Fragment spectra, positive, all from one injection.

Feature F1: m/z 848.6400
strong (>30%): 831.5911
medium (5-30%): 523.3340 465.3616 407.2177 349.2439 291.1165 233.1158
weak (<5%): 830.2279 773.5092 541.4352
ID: The ion is C42H90NO15+. A better scan would help confirm this. tR 16.1 min.

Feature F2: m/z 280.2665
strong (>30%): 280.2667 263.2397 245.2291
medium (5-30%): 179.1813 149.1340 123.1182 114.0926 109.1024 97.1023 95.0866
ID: Tentatively the lipid FA 18:2 amide (C18H33NO, [M+H]+). tR 14.2 min.
Peaks: 280.2667: C18H34NO+ (precursor); 263.2397: C18H31O+ (NH3 lost); 245.2291: C18H29+ (H2O + NH3 lost); 179.1813: C13H23+; 149.1340: C11H17+; 123.1182: C9H15+; 114.0926: C6H12NO+; 109.1024: C8H13+; 97.1023: C7H13+; 95.0866: C7H11+

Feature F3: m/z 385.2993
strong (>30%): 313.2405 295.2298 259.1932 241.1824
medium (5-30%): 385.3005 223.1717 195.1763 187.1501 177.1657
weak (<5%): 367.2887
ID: Tentative composition C22H41O5+. tR 14.8 min.
Possible structures for C22H40O5 [M+H]+ (probability): O=C1CCCCCCCCCCCCC(=O)OCCCCOCCCCO1 (in silico) (0.13); something else (0.87)
Peaks: 385.3005: C22H41O5+ (precursor); 367.2887: C22H39O4+ (H2O lost); 313.2405: C18H33O4+ (C4H8O lost); 295.2298: C18H31O3+ (C4H10O2 lost); 259.1932: C14H27O4+; 241.1824: C14H25O3+; 223.1717: C14H23O2+; 195.1763: C13H23O+; 187.1501: C14H19+; 177.1657: C13H21+

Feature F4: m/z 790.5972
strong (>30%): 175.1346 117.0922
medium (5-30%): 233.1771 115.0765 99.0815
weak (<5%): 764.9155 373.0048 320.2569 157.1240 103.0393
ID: [M+NH4]+ of C39H80O14; best candidate, uncertain: CC(O)COC(C)COC(C)COC(C)COC(C)COC(C)COC(C)COC(C)COC(C)COC(C)COC(C)COC(C)COC(C)CO. Likely class: Organooxygen compounds. tR 13.7 min.
Possible structures for C39H80O14 [M+NH4]+ (probability): CC(O)COC(C)COC(C)COC(C)COC(C)COC(C)COC(C)COC(C)COC(C)COC(C)COC(C)COC(C)COC(C)CO (0.61); something else (0.39)
Peaks: 233.1771: C12H25O4+; 175.1346: C9H19O3+; 157.1240: C9H17O2+; 117.0922: C6H13O2+; 115.0765: C6H11O2+; 99.0815: C6H11O+

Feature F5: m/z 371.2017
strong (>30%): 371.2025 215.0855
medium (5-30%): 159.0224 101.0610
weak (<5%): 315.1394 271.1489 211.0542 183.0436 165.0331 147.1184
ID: Likely metal adduct ion. tR 17.8 min.

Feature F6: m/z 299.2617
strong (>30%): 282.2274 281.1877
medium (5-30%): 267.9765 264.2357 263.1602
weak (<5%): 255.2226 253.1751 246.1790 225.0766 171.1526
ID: Tentative composition C18H35O3+. A better scan would help confirm this. Some main peaks are unassigned, so the spectrum may be mixed. tR 15.7 min.

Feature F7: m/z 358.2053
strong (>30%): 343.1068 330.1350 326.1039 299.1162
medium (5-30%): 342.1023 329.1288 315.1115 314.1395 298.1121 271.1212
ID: Tentative composition C21H28NO4+. A better scan would help confirm this. tR 14.8 min.

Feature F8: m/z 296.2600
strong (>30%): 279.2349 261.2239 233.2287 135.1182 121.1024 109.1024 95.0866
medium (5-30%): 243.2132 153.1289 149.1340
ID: Tentative composition C18H34NO2+. tR 18.0 min.
Peaks: 279.2349: C18H31O2+ (NH3 lost); 261.2239: C18H29O+ (H2O + NH3 lost); 243.2132: C18H27+ (2 H2O + NH3 lost); 233.2287: C17H29+ (CH5NO2 lost); 153.1289: C10H17O+; 149.1340: C11H17+; 135.1182: C10H15+; 121.1024: C9H13+; 109.1024: C8H13+; 95.0866: C7H11+

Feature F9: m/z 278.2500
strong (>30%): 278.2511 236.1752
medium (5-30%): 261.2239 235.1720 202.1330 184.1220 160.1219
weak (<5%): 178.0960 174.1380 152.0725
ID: Tentative composition C18H32NO+. A better scan would help confirm this. tR 13.5 min.

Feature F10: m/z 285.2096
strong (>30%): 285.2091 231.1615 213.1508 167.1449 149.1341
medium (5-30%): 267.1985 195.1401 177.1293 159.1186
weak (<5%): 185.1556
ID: Ion C16H29O4+, likely [M+H]+ of C16H28O4; structure open. tR 16.3 min.
Possible structures for C16H28O4 [M+H]+ (probability): 1,6-dioxacyclooctadecane-7,18-dione, O=C1CCCCCCCCCCC(=O)OCCCCO1 (0.17); 3-methyl-1,5-dioxacycloheptadecane-6,17-dione, CC1COC(=O)CCCCCCCCCCC(=O)OC1 (0.16); something else (0.67)
Peaks: 285.2091: C16H29O4+ (precursor); 267.1985: C16H27O3+ (H2O lost); 231.1615: C12H23O4+ (C4H6 lost); 213.1508: C12H21O3+ (C4H8O lost); 195.1401: C12H19O2+ (C4H10O2 lost); 185.1556: C11H21O2+; 167.1449: C11H19O+; 149.1341: C11H17+

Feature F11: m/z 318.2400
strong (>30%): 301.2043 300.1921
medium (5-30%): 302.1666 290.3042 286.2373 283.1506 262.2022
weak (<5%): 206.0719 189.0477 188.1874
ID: Tentative composition C18H33NNaO2+. This ion alone may not settle the call. tR 13.6 min.

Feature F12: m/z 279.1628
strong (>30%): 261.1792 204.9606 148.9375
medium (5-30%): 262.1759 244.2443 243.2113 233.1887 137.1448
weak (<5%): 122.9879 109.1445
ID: Tentative composition C16H23O4+. A better scan would help confirm this. Some main peaks are unassigned, so the spectrum may be mixed. tR 15.8 min.

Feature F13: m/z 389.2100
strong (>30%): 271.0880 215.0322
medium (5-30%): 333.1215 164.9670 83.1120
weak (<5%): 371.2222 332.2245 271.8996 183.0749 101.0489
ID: Tentative composition C19H34O6P+. A better scan would help confirm this. Some main peaks are unassigned, so the spectrum may be mixed. tR 18.1 min.

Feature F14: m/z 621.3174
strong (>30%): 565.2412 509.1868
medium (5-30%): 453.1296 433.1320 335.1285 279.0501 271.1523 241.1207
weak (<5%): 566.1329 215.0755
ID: The ion is C33H51O7P2+. A better scan would help confirm this. tR 13.5 min.

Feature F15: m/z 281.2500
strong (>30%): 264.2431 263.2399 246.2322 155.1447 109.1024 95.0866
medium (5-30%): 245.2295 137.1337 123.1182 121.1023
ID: The ion is C18H33O2+. tR 16.6 min.
Peaks: 263.2399: C18H31O+ (H2O lost); 245.2295: C18H29+ (2 H2O lost); 155.1447: C10H19O+; 137.1337: C10H17+; 123.1182: C9H15+; 121.1023: C9H13+; 109.1024: C8H13+; 95.0866: C7H11+

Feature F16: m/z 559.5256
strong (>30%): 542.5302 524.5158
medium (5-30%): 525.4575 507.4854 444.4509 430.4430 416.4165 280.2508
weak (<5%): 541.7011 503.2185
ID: Tentative composition C36H67N2O2+. A better scan would help confirm this. tR 15.3 min.
Peaks: 430.4430: C30H56N+

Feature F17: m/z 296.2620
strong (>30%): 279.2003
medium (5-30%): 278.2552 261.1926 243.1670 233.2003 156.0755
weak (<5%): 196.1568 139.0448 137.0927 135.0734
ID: Tentative composition C18H34NO2+. A better scan would help confirm this. Some main peaks are unassigned, so the spectrum may be mixed. tR 16.4 min.

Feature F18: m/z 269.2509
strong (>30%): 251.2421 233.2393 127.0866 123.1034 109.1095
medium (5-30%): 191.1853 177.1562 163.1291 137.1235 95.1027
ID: Tentative composition C17H33O2+. A better scan would help confirm this. Some main peaks are unassigned, so the spectrum may be mixed. tR 14.8 min.

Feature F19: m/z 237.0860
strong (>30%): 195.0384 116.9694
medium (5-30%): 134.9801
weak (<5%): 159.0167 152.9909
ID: Probably not a sample metabolite as such: calcium adduct ion, CaC8H21O3S+. A better scan would help confirm this. tR 15.0 min.

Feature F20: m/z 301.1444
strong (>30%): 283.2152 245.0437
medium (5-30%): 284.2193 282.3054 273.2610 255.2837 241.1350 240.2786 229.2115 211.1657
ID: Tentative composition C16H22NaO4+. A better scan would help confirm this. Some main peaks are unassigned, so the spectrum may be mixed. tR 15.5 min.

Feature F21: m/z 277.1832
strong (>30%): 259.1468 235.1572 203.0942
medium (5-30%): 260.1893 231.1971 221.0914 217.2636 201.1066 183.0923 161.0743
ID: Tentative composition C17H25O3+. A better scan would help confirm this. Some main peaks are unassigned, so the spectrum may be mixed. tR 13.7 min.

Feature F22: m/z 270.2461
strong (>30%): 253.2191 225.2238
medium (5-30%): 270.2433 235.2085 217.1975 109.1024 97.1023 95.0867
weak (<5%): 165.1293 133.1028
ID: Tentative composition C16H32NO2+. tR 16.3 min.
Peaks: 270.2433: C16H32NO2+ (precursor); 253.2191: C16H29O2+ (NH3 lost); 235.2085: C16H27O+ (H2O + NH3 lost); 225.2238: C15H29O+ (CH3NO lost); 217.1975: C16H25+ (2 H2O + NH3 lost); 109.1024: C8H13+; 97.1023: C7H13+; 95.0867: C7H11+

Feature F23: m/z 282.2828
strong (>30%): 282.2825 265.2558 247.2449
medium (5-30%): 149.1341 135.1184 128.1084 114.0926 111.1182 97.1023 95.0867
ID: Ion C18H36NO+, likely [M+H]+ of C18H35NO; structure open. A better scan would help confirm this. tR 16.5 min.
Peaks: 282.2825: C18H36NO+ (precursor); 265.2558: C18H33O+ (NH3 lost); 247.2449: C18H31+ (H2O + NH3 lost); 149.1341: C11H17+; 135.1184: C10H15+; 128.1084: C7H14NO+; 114.0926: C6H12NO+; 111.1182: C8H15+; 97.1023: C7H13+; 95.0867: C7H11+

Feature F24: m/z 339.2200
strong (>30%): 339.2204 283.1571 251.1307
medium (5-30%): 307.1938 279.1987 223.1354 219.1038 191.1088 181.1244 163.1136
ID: Ion C19H31O5+, likely [M+H]+ of C19H30O5; structure open. tR 16.3 min.
Peaks: 339.2204: C19H31O5+ (precursor); 307.1938: C18H27O4+ (CH4O lost); 283.1571: C15H23O5+ (C4H8 lost); 279.1987: C17H27O3+ (C2H4O2 lost); 251.1307: C14H19O4+ (C5H12O lost); 223.1354: C13H19O3+; 191.1088: C12H15O2+; 181.1244: C11H17O2+; 163.1136: C11H15O+

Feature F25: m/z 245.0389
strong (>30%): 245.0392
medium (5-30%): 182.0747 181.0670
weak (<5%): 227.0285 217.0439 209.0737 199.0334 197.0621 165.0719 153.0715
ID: Tentative composition C14H10ClO2+. tR 17.9 min.
Peaks: 245.0392: C14H10ClO2+ (precursor); 227.0285: C14H8ClO+ (H2O lost); 217.0439: C13H10ClO+ (CO lost); 197.0621: C13H9O2+ (CHCl lost); 181.0670: C13H9O+ (CHClO lost)

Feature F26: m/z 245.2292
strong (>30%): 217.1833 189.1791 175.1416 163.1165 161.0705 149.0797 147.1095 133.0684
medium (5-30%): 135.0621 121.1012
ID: Tentative composition C18H29+. A better scan would help confirm this. Some main peaks are unassigned, so the spectrum may be mixed. tR 13.8 min.

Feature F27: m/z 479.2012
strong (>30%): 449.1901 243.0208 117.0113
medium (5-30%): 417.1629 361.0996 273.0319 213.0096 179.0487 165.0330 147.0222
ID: Tentative composition C21H37O8P2+. tR 15.2 min.
Peaks: 449.1901: C20H35O7P2+ (CH2O lost); 417.1629: C19H31O6P2+ (C2H6O2 lost); 361.0996: C15H23O6P2+; 273.0319: C7H15O7P2+; 213.0096: C5H11O5P2+; 179.0487: C6H12O4P+; 165.0330: C5H10O4P+; 147.0222: C5H8O3P+

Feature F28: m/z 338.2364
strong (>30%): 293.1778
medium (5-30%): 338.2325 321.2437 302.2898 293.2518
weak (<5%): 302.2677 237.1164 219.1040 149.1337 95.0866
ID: Tentative composition C19H32NO4+. tR 13.6 min.
Peaks: 338.2325: C19H32NO4+ (precursor); 293.1778: C17H25O4+ (C2H7N lost)

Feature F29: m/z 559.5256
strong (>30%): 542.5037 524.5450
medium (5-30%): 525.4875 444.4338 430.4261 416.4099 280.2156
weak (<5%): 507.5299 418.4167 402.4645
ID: Tentative composition C36H67N2O2+. A better scan would help confirm this. tR 14.1 min.
Peaks: 542.5037: C36H64NO2+ (NH3 lost); 525.4875: C35H61N2O+ (CH6O lost)

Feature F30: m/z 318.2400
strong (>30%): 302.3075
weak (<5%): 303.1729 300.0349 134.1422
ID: Tentative composition C18H33NNaO2+. This ion alone may not settle the call. Some main peaks are unassigned, so the spectrum may be mixed. tR 14.6 min.

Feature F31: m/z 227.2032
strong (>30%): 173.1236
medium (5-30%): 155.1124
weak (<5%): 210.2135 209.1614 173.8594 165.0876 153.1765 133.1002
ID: The ion is C14H27O2+. A better scan would help confirm this. Some main peaks are unassigned, so the spectrum may be mixed. tR 16.7 min.

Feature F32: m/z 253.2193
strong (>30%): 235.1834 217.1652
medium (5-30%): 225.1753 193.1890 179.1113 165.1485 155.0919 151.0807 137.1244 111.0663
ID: Tentative composition C16H29O2+. A better scan would help confirm this. Some main peaks are unassigned, so the spectrum may be mixed. tR 16.5 min.

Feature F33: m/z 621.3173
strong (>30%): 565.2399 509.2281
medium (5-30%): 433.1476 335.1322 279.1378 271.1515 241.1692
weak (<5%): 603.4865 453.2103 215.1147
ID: The ion is C33H51O7P2+. A better scan would help confirm this. Some main peaks are unassigned, so the spectrum may be mixed. tR 16.6 min.

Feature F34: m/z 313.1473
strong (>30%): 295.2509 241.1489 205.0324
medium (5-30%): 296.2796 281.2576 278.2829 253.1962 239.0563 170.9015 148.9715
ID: The ion is C19H21O4+. A better scan would help confirm this. Some main peaks are unassigned, so the spectrum may be mixed. tR 14.7 min.

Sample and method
Species: Mus musculus
Acquired on: LTQ Orbitrap Velos
Preparation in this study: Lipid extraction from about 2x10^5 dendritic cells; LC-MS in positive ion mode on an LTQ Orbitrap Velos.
Sample metadata: material: dendritic cells; time: 0 h; treatment: untreated; method: lipidomics, positive mode, LTQ Orbitrap Velos
Title: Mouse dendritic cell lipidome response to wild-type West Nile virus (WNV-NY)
